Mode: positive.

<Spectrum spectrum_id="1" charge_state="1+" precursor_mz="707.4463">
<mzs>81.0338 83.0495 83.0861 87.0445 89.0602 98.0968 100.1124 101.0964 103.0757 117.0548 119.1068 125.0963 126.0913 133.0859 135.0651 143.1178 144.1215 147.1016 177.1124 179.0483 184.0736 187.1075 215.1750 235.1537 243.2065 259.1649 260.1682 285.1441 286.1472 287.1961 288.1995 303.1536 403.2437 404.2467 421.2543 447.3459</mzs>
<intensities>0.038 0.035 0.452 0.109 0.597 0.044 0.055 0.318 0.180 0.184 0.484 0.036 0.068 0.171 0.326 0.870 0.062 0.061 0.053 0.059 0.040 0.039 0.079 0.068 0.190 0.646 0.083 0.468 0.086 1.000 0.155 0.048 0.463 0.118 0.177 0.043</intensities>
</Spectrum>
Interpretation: By mass alone: 147.1016 C7H15O3+, 143.1178 C7H15N2O+, 126.0913 C7H12NO+, 119.1068 C6H15O2+, 117.0548 C5H9O3+, 103.0757 C5H11O2+, 101.0964 C6H13O+, 100.1124 C6H14N+, 89.0602 C4H9O2+, 87.0445 C4H7O2+, 83.0861 C6H11+. Often a marker: 89.0602 (polyethylene glycol unit); isomers are possible. Formula candidates: C38H63N2O10+, score 0.14. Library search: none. Retention time: 4.1 min.

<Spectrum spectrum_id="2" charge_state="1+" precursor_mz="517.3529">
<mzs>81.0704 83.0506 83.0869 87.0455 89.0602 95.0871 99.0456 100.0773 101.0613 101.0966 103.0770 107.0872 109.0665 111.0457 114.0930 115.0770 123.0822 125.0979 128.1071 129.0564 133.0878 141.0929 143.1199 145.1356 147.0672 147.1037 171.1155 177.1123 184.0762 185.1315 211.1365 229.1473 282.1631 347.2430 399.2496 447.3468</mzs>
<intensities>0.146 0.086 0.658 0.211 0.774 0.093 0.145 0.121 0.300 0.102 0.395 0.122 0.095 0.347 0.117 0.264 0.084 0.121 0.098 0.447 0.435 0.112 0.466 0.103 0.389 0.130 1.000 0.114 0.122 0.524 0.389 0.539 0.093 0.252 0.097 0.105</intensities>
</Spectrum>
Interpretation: By mass alone: 147.0672 C7H7N4+, 128.1071 C7H14NO+, 101.0966 C6H13O+, 89.0602 C4H9O2+, 81.0704 C6H9+. Often a marker: 89.0602 (polyethylene glycol unit); isomers are possible. No formula scored well. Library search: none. Retention time: 4.4 min.

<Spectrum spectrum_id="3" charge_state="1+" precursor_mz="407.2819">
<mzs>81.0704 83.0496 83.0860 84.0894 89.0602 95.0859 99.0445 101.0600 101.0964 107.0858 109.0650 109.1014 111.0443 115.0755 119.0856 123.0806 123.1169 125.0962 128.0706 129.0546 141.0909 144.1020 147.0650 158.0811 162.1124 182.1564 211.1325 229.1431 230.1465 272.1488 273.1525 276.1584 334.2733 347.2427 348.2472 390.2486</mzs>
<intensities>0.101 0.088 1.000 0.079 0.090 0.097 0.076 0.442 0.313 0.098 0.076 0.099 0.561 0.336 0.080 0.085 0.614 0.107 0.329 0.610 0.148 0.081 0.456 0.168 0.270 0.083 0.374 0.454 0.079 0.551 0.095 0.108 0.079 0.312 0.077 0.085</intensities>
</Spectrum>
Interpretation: By mass alone: 162.1124 C7H16NO3+, 158.0811 C7H12NO3+, 144.1020 C7H14NO2+, 141.0909 C8H13O2+, 129.0546 C6H9O3+, 128.0706 C6H10NO2+, 125.0962 C8H13O+, 123.1169 C9H15+, 123.0806 C8H11O+, 119.0856 C9H11+, 115.0755 C6H11O2+, 111.0443 C6H7O2+, 109.1014 C8H13+, 109.0650 C7H9O+, 107.0858 C8H11+, 101.0964 C6H13O+, 101.0600 C5H9O2+, 99.0445 C5H7O2+, 95.0859 C7H11+, 89.0602 C4H9O2+, 83.0860 C6H11+, 83.0496 C5H7O+, 81.0704 C6H9+. No formula scored well. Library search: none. Retention time: 4.1 min.

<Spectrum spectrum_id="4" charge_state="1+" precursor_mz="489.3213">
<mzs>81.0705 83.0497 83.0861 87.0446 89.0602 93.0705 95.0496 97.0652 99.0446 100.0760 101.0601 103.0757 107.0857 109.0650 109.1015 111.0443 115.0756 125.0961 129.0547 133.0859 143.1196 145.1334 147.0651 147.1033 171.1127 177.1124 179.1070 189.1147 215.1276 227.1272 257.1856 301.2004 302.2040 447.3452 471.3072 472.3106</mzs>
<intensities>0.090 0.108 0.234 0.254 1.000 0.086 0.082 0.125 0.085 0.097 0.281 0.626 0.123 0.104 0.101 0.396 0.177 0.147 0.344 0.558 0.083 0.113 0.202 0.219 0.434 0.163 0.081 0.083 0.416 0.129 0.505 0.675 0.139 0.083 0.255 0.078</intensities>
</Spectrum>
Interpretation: Tentative composition C29H45O6+. Confidence 0.75. Retention time: 4.2 min.
Assigned peaks: 81.0705: C6H9+; 83.0497: C5H7O+; 83.0861: C6H11+; 87.0446: C4H7O2+; 93.0705: C7H9+; 95.0496: C6H7O+; 97.0652: C6H9O+; 99.0446: C5H7O2+; 101.0601: C5H9O2+; 103.0757: C5H11O2+; 107.0857: C8H11+; 109.0650: C7H9O+; 109.1015: C8H13+; 111.0443: C6H7O2+; 115.0756: C6H11O2+; 125.0961: C8H13O+; 129.0547: C6H9O3+; 147.0651: C6H11O4+; 179.1070: C11H15O2+; 215.1276: C11H19O4+; 227.1272: C12H19O4+

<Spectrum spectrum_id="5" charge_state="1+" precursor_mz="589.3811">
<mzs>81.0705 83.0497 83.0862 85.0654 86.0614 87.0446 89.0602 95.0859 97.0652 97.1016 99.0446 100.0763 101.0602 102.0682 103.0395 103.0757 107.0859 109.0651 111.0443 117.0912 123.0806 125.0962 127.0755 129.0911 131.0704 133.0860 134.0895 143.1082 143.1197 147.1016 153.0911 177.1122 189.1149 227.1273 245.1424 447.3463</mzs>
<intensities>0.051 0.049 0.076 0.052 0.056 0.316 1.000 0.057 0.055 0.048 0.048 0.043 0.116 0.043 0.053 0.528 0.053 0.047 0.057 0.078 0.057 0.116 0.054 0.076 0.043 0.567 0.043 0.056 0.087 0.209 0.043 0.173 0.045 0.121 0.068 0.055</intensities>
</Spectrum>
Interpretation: C27H57O13+; most likely C27H56O13 as [M+H]+. No structure assigned. Class: Organooxygen compounds. Confidence 0.81. Retention time: 4.0 min.
Assigned peaks: 81.0705: C6H9+; 83.0497: C5H7O+; 83.0862: C6H11+; 85.0654: C5H9O+; 87.0446: C4H7O2+; 89.0602: C4H9O2+; 95.0859: C7H11+; 97.0652: C6H9O+; 97.1016: C7H13+; 99.0446: C5H7O2+; 101.0602: C5H9O2+; 103.0395: C4H7O3+; 103.0757: C5H11O2+; 107.0859: C8H11+; 109.0651: C7H9O+; 111.0443: C6H7O2+; 117.0912: C6H13O2+; 123.0806: C8H11O+; 125.0962: C8H13O+; 127.0755: C7H11O2+; 129.0911: C7H13O2+; 131.0704: C6H11O3+; 147.1016: C7H15O3+; 153.0911: C9H13O2+; 227.1273: C12H19O4+

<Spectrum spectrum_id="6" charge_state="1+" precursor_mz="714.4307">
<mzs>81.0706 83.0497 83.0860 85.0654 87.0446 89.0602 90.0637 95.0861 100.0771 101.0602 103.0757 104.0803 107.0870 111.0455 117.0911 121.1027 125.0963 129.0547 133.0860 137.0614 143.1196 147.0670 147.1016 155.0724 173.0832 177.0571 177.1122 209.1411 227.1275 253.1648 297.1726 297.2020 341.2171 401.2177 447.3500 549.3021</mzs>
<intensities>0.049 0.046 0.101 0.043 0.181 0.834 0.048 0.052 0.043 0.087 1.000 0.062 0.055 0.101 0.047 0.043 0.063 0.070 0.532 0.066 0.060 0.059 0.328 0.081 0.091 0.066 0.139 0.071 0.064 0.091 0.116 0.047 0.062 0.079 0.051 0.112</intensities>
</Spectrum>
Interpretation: By mass alone: 147.1016 C7H15O3+, 147.0670 C7H7N4+, 129.0547 C6H9O3+, 125.0963 C8H13O+, 103.0757 C5H11O2+, 101.0602 C5H9O2+, 95.0861 C7H11+, 89.0602 C4H9O2+, 87.0446 C4H7O2+, 83.0860 C6H11+. Often a marker: 89.0602 (polyethylene glycol unit); isomers are possible. No formula scored well. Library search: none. Retention time: 4.5 min.

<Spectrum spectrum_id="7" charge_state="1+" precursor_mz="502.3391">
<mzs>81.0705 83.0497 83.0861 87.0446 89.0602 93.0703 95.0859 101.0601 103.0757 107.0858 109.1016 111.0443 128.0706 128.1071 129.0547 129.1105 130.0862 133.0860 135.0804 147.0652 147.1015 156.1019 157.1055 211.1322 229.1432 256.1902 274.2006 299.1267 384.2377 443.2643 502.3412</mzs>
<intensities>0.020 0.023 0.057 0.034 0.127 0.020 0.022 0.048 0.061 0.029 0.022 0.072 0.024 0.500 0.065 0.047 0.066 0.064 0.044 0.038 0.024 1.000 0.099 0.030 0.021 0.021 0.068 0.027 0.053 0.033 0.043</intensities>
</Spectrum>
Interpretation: By mass alone: 156.1019 C8H14NO2+, 130.0862 C6H12NO2+, 129.0547 C6H9O3+, 128.1071 C7H14NO+, 111.0443 C6H7O2+, 103.0757 C5H11O2+, 89.0602 C4H9O2+, 83.0861 C6H11+. No formula scored well. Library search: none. Retention time: 4.7 min.

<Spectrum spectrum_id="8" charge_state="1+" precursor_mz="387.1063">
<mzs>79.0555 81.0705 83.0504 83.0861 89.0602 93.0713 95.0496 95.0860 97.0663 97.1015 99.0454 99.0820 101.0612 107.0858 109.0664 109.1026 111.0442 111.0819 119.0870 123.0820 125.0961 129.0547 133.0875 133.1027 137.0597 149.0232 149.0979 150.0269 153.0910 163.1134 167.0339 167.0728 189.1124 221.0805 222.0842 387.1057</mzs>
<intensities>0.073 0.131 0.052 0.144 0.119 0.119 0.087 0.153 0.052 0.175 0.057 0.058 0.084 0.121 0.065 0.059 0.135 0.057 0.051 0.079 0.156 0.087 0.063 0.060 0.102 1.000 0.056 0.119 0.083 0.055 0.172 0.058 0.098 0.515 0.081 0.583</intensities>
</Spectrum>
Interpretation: By mass alone: 149.0232 C8H5O3+, 129.0547 C6H9O3+, 125.0961 C8H13O+, 111.0442 C6H7O2+, 107.0858 C8H11+, 97.1015 C7H13+, 95.0860 C7H11+, 95.0496 C6H7O+, 89.0602 C4H9O2+, 83.0861 C6H11+, 81.0705 C6H9+. Often a marker: 149.0232 (phthalate); isomers are possible. Formula candidates: C20H19O8+, score 0.28. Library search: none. Retention time: 4.3 min.

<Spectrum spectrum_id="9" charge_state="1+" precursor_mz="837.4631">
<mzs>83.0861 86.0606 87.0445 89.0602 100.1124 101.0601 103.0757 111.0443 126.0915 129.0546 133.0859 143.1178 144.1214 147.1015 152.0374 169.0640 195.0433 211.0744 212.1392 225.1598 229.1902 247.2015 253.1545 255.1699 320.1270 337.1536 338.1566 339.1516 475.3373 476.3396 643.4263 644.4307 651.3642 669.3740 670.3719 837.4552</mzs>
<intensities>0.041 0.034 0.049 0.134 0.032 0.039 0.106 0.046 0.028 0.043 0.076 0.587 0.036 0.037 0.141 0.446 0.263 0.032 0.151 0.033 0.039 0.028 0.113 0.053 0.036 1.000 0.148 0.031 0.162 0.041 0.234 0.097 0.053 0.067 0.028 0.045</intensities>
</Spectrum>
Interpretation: By mass alone: 143.1178 C7H15N2O+, 103.0757 C5H11O2+, 89.0602 C4H9O2+. No formula scored well. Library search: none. Retention time: 4.4 min.

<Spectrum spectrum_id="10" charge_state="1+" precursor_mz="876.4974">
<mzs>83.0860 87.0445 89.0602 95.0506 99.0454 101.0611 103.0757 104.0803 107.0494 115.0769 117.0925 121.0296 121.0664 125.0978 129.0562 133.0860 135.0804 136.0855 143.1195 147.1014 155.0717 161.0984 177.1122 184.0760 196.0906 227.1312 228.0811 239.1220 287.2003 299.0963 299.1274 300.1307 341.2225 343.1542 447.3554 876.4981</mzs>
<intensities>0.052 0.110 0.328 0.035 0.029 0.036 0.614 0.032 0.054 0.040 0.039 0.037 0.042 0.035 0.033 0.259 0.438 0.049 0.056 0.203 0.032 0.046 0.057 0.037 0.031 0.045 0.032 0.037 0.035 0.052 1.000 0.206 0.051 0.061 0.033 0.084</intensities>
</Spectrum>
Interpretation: By mass alone: 147.1014 C7H15O3+, 135.0804 C9H11O+, 107.0494 C7H7O+, 103.0757 C5H11O2+, 89.0602 C4H9O2+, 87.0445 C4H7O2+, 83.0860 C6H11+. Often a marker: 89.0602 (polyethylene glycol unit); isomers are possible. No formula scored well. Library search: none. Retention time: 4.7 min.

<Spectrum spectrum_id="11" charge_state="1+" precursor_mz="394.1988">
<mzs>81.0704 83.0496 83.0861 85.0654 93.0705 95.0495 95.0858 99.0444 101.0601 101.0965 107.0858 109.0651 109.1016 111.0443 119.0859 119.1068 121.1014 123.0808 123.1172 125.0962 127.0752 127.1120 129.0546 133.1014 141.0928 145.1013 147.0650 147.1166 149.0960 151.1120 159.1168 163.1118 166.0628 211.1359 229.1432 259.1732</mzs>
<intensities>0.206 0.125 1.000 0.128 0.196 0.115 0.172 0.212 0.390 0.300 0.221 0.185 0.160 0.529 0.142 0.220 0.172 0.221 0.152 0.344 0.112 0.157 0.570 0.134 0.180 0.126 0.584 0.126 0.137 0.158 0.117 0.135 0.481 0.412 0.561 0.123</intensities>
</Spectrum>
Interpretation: By mass alone: 163.1118 C11H15O+, 159.1168 C12H15+, 151.1120 C10H15O+, 149.0960 C10H13O+, 147.1166 C11H15+, 145.1013 C11H13+, 129.0546 C6H9O3+, 127.1120 C8H15O+, 127.0752 C7H11O2+, 125.0962 C8H13O+, 123.1172 C9H15+, 123.0808 C8H11O+, 121.1014 C9H13+, 119.1068 C6H15O2+, 119.0859 C9H11+, 111.0443 C6H7O2+, 109.1016 C8H13+, 109.0651 C7H9O+, 107.0858 C8H11+, 101.0965 C6H13O+, 101.0601 C5H9O2+, 99.0444 C5H7O2+, 95.0858 C7H11+, 95.0495 C6H7O+, 93.0705 C7H9+, 85.0654 C5H9O+, 83.0861 C6H11+, 83.0496 C5H7O+, 81.0704 C6H9+. Formula candidates: C17H33NO7P+, score 0.12. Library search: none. Retention time: 4.8 min.

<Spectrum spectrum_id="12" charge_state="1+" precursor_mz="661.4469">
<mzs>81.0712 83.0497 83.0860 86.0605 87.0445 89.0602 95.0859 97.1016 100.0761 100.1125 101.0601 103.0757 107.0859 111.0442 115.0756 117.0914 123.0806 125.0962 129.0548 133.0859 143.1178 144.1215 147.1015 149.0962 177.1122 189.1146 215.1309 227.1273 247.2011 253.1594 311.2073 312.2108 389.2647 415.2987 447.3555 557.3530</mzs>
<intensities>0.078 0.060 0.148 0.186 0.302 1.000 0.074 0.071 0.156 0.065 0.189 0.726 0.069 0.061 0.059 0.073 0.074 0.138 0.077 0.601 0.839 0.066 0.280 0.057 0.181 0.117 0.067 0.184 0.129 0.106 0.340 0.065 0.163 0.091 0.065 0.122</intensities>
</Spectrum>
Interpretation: By mass alone: 149.0962 C10H13O+, 147.1015 C7H15O3+, 143.1178 C7H15N2O+, 129.0548 C6H9O3+, 125.0962 C8H13O+, 123.0806 C8H11O+, 117.0914 C6H13O2+, 115.0756 C6H11O2+, 111.0442 C6H7O2+, 107.0859 C8H11+, 103.0757 C5H11O2+, 101.0601 C5H9O2+, 100.1125 C6H14N+, 100.0761 C5H10NO+, 97.1016 C7H13+, 95.0859 C7H11+, 89.0602 C4H9O2+, 87.0445 C4H7O2+, 86.0605 C4H8NO+, 83.0860 C6H11+, 83.0497 C5H7O+. Often a marker: 89.0602 (polyethylene glycol unit); isomers are possible. No formula scored well. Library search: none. Retention time: 4.4 min.

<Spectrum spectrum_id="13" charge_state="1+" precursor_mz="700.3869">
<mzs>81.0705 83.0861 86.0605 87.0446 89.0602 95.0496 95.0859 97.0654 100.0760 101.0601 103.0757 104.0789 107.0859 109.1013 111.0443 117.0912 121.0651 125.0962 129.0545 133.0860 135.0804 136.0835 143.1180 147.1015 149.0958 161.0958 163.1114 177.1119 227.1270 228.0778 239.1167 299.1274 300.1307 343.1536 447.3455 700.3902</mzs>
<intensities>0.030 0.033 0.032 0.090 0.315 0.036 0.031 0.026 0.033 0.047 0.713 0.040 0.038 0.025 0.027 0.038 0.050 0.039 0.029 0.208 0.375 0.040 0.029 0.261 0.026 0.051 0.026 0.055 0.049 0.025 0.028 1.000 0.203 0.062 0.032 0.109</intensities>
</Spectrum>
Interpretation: By mass alone: 147.1015 C7H15O3+, 135.0804 C9H11O+, 103.0757 C5H11O2+, 89.0602 C4H9O2+, 87.0446 C4H7O2+. Often a marker: 89.0602 (polyethylene glycol unit); isomers are possible. No formula scored well. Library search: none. Retention time: 4.7 min.

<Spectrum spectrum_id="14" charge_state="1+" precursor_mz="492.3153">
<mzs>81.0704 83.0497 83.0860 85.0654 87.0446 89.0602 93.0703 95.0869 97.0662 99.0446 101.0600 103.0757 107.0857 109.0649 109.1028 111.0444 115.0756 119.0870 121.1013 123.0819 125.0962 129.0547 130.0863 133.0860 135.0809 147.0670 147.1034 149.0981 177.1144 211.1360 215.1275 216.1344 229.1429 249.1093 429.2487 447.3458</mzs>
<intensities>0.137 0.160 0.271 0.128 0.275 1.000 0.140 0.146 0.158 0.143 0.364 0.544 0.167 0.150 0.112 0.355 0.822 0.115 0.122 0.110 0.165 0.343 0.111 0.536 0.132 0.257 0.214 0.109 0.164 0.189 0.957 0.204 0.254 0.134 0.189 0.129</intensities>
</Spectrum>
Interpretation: By mass alone: 147.0670 C7H7N4+, 135.0809 C9H11O+, 130.0863 C6H12NO2+, 129.0547 C6H9O3+, 125.0962 C8H13O+, 121.1013 C9H13+, 115.0756 C6H11O2+, 111.0444 C6H7O2+, 109.0649 C7H9O+, 107.0857 C8H11+, 103.0757 C5H11O2+, 101.0600 C5H9O2+, 99.0446 C5H7O2+, 93.0703 C7H9+, 89.0602 C4H9O2+, 87.0446 C4H7O2+, 85.0654 C5H9O+, 83.0860 C6H11+, 83.0497 C5H7O+, 81.0704 C6H9+. Often a marker: 89.0602 (polyethylene glycol unit); isomers are possible. No formula scored well. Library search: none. Retention time: 4.5 min.

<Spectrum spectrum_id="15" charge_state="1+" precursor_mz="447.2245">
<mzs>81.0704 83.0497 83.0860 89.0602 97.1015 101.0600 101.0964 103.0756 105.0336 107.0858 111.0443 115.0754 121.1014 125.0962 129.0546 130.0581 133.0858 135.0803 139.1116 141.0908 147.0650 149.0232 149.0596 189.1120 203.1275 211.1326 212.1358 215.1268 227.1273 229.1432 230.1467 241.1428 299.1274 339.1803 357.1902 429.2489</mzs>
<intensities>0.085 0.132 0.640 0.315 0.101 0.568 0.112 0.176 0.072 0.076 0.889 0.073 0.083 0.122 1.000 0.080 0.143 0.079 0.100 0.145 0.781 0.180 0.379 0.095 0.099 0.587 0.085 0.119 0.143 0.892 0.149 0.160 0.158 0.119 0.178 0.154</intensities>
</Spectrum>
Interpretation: By mass alone: 149.0232 C8H5O3+, 141.0908 C8H13O2+, 139.1116 C9H15O+, 135.0803 C9H11O+, 129.0546 C6H9O3+, 125.0962 C8H13O+, 121.1014 C9H13+, 115.0754 C6H11O2+, 111.0443 C6H7O2+, 107.0858 C8H11+, 103.0756 C5H11O2+, 101.0964 C6H13O+, 101.0600 C5H9O2+, 97.1015 C7H13+, 89.0602 C4H9O2+, 83.0860 C6H11+, 83.0497 C5H7O+, 81.0704 C6H9+. Often a marker: 149.0232 (phthalate), 89.0602 (polyethylene glycol unit); isomers are possible. No formula scored well. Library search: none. Retention time: 4.3 min.

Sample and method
Listed for the study as a whole: Homo sapiens, environmental samples
MS platform: Orbitrap (Q-Exactive)
Study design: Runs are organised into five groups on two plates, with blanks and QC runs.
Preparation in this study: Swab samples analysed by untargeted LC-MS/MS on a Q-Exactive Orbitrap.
Material: swab
Repository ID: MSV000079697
